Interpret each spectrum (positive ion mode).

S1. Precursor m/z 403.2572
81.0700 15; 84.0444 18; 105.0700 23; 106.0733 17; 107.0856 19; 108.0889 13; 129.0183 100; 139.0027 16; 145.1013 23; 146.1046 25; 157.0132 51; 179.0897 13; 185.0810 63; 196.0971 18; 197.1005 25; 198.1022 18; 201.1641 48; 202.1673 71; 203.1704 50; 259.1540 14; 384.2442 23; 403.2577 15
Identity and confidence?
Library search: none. Formula: undetermined. Fragments with one fitting formula: 157.0132 C6H5O5+, 145.1013 C11H13+, 129.0183 C5H5O4+, 107.0856 C8H11+, 105.0700 C8H9+, 84.0444 C4H6NO+, 81.0700 C6H9+. Possible markers: 84.0444 (glutamate or glutamine fragment). Elutes at 7.5 min.

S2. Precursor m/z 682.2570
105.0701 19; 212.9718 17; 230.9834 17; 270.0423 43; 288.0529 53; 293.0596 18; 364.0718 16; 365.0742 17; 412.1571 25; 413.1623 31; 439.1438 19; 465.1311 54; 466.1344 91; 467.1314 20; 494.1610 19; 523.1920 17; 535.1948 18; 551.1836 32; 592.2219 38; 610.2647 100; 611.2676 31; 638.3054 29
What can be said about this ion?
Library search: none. Formula: undetermined. Fragments with one fitting formula: 105.0701 C8H9+. Elutes at 7.5 min.

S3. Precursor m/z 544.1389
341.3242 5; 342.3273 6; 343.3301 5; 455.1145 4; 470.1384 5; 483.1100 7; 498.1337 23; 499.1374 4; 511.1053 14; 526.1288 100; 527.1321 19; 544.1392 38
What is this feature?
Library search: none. Tentative formulas, best first: C33H22NO7+, score 0.86; C25H26N3O9S+, score 0.12. Assuming C33H22NO7+: fragment formulas: 526.1288 C33H20NO6+, 498.1337 C32H20NO5+, 470.1384 C31H20NO4+, 455.1145 C27H19O7+. Losses from the precursor: H2O to 526.1288, CH2O2 to 498.1337. Elutes at 7.5 min.

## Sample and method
Organism: Alternaria
MS platform: Q Exactive
Study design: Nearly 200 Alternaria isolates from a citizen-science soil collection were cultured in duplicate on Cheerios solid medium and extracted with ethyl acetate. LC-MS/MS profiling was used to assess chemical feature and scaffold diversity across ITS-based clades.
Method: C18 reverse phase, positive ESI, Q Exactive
Extract: ethyl acetate
Material: fungal culture extract
Time: 3 weeks
Data set: Chemical and Genetic Fungal Diversity
Accession: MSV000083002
